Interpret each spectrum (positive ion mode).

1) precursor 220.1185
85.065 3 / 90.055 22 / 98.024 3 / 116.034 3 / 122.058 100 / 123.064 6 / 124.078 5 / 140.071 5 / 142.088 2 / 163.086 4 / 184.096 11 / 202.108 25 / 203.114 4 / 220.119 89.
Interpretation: [M+H]+ of C9H17NO5, probably pantothenic acid, CC(C)(CO)C(O)C(=O)NCCC(=O)O. tR 0.5 min.
Possible structures for C9H17NO5 [M+H]+ (probability): pantothenic acid, CC(C)(CO)C(O)C(=O)NCCC(=O)O (88%); none of these (12%)
Peaks: m/z 220.119 C9H18NO5+ precursor; m/z 202.108 C9H16NO4+ loss of H2O; m/z 184.096 C9H14NO3+ loss of 2 H2O; m/z 140.071 C7H10NO2+ loss of C2H8O3; m/z 90.055 C3H8NO2+

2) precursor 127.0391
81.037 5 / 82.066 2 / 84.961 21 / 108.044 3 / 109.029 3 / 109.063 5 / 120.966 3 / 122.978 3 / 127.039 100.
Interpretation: The ion is C6H7O3+. A better scan would help confirm this. tR 0.7 min.

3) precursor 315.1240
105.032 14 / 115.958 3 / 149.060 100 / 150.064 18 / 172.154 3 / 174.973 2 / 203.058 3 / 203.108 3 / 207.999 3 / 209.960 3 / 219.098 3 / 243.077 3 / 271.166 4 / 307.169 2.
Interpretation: Ion C18H19O5+, likely [M+H]+ of C18H18O5; structure open. A better scan would help confirm this. tR 0.7 min.
Possible structures for C18H18O5 [M+H]+ (probability): Diethylene glycol dibenzoate, O=C(OCCOCCOC(=O)c1ccccc1)c1ccccc1 (40%); none of these (60%)
Peaks: m/z 149.060 C9H9O2+

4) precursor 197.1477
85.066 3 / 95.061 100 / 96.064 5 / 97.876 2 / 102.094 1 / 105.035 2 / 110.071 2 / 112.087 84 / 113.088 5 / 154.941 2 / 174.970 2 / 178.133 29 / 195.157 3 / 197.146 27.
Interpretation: No confident formula. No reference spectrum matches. tR 0.7 min.

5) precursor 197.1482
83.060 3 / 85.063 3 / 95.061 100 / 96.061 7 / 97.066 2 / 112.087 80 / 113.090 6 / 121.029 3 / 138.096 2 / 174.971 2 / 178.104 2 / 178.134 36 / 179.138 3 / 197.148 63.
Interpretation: No confident formula. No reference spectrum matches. tR 0.7 min.

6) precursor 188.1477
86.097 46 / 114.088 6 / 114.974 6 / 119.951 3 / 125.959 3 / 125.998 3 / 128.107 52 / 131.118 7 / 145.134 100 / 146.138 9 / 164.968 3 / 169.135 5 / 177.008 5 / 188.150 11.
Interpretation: Low-mass fragments fit 86.097 C5H12N+. Often a marker: 86.097 (leucine or isoleucine immonium); isomers are possible. No confident formula. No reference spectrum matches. tR 0.7 min.

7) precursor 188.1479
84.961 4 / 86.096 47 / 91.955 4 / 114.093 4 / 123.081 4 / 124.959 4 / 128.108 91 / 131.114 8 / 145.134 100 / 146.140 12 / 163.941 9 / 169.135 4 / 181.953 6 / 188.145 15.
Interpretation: Low-mass fragments fit 86.096 C5H12N+. Often a marker: 86.096 (leucine or isoleucine immonium); isomers are possible. No confident formula. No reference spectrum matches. tR 0.8 min.

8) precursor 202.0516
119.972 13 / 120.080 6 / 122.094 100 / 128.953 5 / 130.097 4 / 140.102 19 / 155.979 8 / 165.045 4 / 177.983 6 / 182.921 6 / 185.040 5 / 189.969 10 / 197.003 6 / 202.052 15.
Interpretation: [M+Na]+ of C6H13NO3S, probably Cyclamate, O=S(=O)(O)NC1CCCCC1. A better scan would help confirm this. tR 0.8 min.
Possible structures for C6H13NO3S [M+Na]+ (probability): Cyclamate, O=S(=O)(O)NC1CCCCC1 (74%); none of these (26%)
Peaks: m/z 202.052 C6H13NNaO3S+ precursor; m/z 122.094 C6H13NNa+ loss of SO3

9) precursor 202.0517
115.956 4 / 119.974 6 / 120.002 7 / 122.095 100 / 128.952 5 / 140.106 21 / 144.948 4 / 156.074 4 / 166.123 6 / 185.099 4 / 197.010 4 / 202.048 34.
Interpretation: [M+Na]+ of C6H13NO3S; best candidate, uncertain: Cyclamate, O=S(=O)(O)NC1CCCCC1. A better scan would help confirm this. tR 0.8 min.
Possible structures for C6H13NO3S [M+Na]+ (probability): Cyclamate, O=S(=O)(O)NC1CCCCC1 (59%); none of these (41%)
Peaks: m/z 122.095 C6H13NNa+ loss of SO3

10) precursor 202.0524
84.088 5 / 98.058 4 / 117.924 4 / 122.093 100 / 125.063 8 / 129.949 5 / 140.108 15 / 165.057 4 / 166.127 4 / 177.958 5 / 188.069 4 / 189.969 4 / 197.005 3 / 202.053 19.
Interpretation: Ion formula probably C8H12NO3S+. A better scan would help confirm this. Some main peaks are unassigned, so the spectrum may be mixed. tR 0.8 min.

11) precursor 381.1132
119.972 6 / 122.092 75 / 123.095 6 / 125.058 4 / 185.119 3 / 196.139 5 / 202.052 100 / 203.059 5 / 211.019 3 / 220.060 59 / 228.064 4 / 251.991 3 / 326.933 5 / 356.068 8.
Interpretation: [2M+Na]+ of C6H13NO3S, probably Cyclamate, O=S(=O)(O)NC1CCCCC1. Another ion of the same compound would help confirm this. tR 0.8 min.
Peaks: m/z 202.052 C6H13NNaO3S+

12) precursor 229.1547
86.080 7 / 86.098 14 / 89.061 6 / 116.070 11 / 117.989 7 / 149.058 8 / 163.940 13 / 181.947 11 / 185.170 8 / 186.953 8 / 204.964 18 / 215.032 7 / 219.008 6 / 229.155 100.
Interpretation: The ion is C11H21N2O3+. A better scan would help confirm this. tR 0.9 min.

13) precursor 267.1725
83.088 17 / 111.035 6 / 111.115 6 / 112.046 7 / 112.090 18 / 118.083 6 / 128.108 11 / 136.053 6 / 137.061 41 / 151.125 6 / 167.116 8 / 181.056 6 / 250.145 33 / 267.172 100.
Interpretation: Losses from the precursor: NH3 to 250.145. Low-mass fragments fit 128.108 C7H14NO+. No confident formula. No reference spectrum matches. tR 0.9 min.

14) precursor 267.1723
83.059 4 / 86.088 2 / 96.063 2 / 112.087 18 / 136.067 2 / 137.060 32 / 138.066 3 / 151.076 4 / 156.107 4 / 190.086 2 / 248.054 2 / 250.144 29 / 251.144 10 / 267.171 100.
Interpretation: Low-mass fragments fit 137.060 C8H9O2+. No confident formula. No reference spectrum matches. tR 0.9 min.

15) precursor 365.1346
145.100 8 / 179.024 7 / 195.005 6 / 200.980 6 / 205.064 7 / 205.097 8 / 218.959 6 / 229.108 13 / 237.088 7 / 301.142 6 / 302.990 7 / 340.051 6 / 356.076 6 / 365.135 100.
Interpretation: Ion formula probably C20H22NaO5+. Another ion of the same compound would help confirm this. tR 1.0 min.

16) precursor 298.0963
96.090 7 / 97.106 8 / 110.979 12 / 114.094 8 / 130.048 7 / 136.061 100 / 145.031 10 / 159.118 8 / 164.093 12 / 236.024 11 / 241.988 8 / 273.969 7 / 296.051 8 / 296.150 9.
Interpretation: Tentatively 5'-methylthioadenosine, CSCC1OC(n2cnc3c(N)ncnc32)C(O)C1O or a related isomer (C11H15N5O3S, [M+H]+). tR 1.0 min.
Possible structures for C11H15N5O3S [M+H]+ (probability): 5'-methylthioadenosine, CSCC1OC(n2cnc3c(N)ncnc32)C(O)C1O (26%); none of these (74%)
Peaks: m/z 236.024 C8H6N5O2S+ loss of C3H10O; m/z 164.093 C7H10N5+; m/z 136.061 C5H6N5+

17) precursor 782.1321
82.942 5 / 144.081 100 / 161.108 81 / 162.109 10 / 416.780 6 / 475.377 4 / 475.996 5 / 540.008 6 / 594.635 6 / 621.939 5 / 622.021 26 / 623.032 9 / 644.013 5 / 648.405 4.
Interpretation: Low-mass fragments fit 161.108 C10H13N2+, 144.081 C10H10N+. No confident formula. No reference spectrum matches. tR 1.2 min.

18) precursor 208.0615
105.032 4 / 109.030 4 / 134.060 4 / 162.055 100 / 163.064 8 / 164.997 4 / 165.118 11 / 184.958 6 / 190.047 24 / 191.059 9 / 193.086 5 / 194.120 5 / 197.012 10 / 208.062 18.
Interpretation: Ion C10H10NO4+, likely [M+H]+ of C10H9NO4; structure open. A better scan would help confirm this. tR 1.4 min.
Peaks: m/z 208.062 C10H10NO4+ precursor; m/z 162.055 C9H8NO2+ loss of CH2O2; m/z 134.060 C8H8NO+ loss of C2H2O3

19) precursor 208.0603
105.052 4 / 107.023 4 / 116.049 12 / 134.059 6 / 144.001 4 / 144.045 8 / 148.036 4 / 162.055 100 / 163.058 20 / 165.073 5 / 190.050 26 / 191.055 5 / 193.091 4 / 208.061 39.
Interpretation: Ion formula probably C10H10NO4+. A better scan would help confirm this. tR 1.5 min.
Peaks: m/z 208.061 C10H10NO4+ precursor; m/z 190.050 C10H8NO3+ loss of H2O; m/z 162.055 C9H8NO2+ loss of CH2O2; m/z 144.045 C9H6NO+ loss of CH2O2 + H2O; m/z 116.049 C8H6N+ loss of C2H4O4

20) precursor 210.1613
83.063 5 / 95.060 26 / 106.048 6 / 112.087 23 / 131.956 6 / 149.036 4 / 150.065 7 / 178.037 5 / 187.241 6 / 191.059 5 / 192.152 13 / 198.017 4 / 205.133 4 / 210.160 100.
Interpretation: The ion is C11H20N3O+. A better scan would help confirm this. tR 1.8 min.

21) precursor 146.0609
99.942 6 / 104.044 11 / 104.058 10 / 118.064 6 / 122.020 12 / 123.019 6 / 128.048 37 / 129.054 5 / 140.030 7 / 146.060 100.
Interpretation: The ion is C9H8NO+. A better scan would help confirm this. tR 2.1 min.

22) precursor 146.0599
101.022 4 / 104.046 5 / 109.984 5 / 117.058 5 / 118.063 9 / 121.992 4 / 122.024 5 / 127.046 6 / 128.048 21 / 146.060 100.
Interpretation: The ion is C9H8NO+. tR 2.1 min.

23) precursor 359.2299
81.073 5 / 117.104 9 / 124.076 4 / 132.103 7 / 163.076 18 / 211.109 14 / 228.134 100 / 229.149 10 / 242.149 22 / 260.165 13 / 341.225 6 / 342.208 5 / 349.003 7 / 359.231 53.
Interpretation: Ion formula probably C16H31N4O5+. tR 2.2 min.
Possible structures for C16H30N4O5 [M+H]+ (probability): Val-Gln-Leu, CC(C)CC(NC(=O)C(CCC(N)=O)NC(=O)C(N)C(C)C)C(=O)O (20%); Val-Gln-Ile, CCC(C)C(NC(=O)C(CCC(N)=O)NC(=O)C(N)C(C)C)C(=O)O (7%); none of these (73%)
Peaks: m/z 359.231 C16H31N4O5+ precursor; m/z 260.165 C14H20N4O+•; m/z 228.134 C10H18N3O3+; m/z 163.076 C10H11O2+; m/z 132.103 C6H14NO2+; m/z 124.076 C7H10NO+

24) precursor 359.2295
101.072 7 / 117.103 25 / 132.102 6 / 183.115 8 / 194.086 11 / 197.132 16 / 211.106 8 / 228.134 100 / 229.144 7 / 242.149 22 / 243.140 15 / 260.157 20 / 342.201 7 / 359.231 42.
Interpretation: Ion formula probably C16H31N4O5+. tR 2.2 min.
Possible structures for C16H30N4O5 [M+H]+ (probability): Val-Gln-Leu, CC(C)CC(NC(=O)C(CCC(N)=O)NC(=O)C(N)C(C)C)C(=O)O (22%); Val-Gln-Ile, CCC(C)C(NC(=O)C(CCC(N)=O)NC(=O)C(N)C(C)C)C(=O)O (14%); none of these (64%)
Peaks: m/z 359.231 C16H31N4O5+ precursor; m/z 342.201 C16H28N3O5+ loss of NH3; m/z 242.149 C11H20N3O3+; m/z 228.134 C10H18N3O3+; m/z 132.102 C6H14NO2+; m/z 117.103 C5H13N2O+; m/z 101.072 C4H9N2O+

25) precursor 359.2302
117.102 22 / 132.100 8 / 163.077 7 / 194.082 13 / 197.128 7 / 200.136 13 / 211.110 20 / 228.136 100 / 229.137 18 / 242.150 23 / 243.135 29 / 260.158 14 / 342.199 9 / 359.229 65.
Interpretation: Ion formula probably C16H31N4O5+. tR 2.2 min.
Possible structures for C16H30N4O5 [M+H]+ (probability): Val-Gln-Leu, CC(C)CC(NC(=O)C(CCC(N)=O)NC(=O)C(N)C(C)C)C(=O)O (14%); Val-Gln-Ile, CCC(C)C(NC(=O)C(CCC(N)=O)NC(=O)C(N)C(C)C)C(=O)O (8%); none of these (78%)
Peaks: m/z 359.229 C16H31N4O5+ precursor; m/z 243.135 C11H19N2O4+; m/z 242.150 C11H20N3O3+; m/z 211.110 C13H13N3+•; m/z 197.128 C10H17N2O2+; m/z 194.082 C10H12NO3+; m/z 117.102 C5H13N2O+

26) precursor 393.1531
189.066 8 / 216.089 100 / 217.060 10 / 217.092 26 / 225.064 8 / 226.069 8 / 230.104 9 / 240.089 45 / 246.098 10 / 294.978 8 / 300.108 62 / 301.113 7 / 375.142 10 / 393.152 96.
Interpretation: Ion formula probably C16H21N6O6+. A better scan would help confirm this. tR 2.3 min.
Possible structures for C16H20N6O6 [M+H]+ (probability): COC(=O)NC(C(=O)OC)C(O)Cc1c(C)nc2n(C)c3nc[nH]c3c(=O)n12 (27%); none of these (73%)
Peaks: m/z 393.152 C16H21N6O6+ precursor; m/z 375.142 C16H19N6O5+ loss of H2O; m/z 300.108 C14H14N5O3+ loss of C2H7NO3; m/z 230.104 C11H12N5O+; m/z 217.060 C11H9N2O3+; m/z 216.089 C10H10N5O+; m/z 189.066 C10H9N2O2+

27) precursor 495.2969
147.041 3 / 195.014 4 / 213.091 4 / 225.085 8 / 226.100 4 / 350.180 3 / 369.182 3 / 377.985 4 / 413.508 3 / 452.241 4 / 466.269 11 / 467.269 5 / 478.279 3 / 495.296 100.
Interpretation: The ion is C28H39N4O4+. A better scan would help confirm this. tR 2.3 min.

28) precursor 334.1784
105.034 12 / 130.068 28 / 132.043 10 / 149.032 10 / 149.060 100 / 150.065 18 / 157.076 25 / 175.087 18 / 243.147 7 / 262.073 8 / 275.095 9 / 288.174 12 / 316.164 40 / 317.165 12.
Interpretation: Low-mass fragments fit 157.076 C10H9N2+. No confident formula. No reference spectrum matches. tR 2.3 min.

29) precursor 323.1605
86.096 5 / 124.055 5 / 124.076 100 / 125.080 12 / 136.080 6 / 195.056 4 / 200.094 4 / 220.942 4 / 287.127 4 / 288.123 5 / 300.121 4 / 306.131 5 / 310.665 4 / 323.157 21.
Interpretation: Ion C16H23N2O5+, likely [M+H]+ of C16H22N2O5; structure open. tR 2.3 min.
Peaks: m/z 323.157 C16H23N2O5+ precursor; m/z 288.123 C16H18NO4+ loss of H2O + NH3; m/z 124.076 C7H10NO+; m/z 86.096 C5H12N+

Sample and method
Source: Homo sapiens
Mass spectrometer: impact
Study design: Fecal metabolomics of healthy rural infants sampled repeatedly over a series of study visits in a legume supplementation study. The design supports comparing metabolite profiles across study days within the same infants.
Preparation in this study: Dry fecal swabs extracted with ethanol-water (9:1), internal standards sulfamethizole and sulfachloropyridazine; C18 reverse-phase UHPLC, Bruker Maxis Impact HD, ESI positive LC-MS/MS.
Material: feces
Time: day 0
Extract: ethanol-water (9:1)
Clinical group: healthy
Method: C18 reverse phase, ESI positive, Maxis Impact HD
Title: Malawi Legume Study
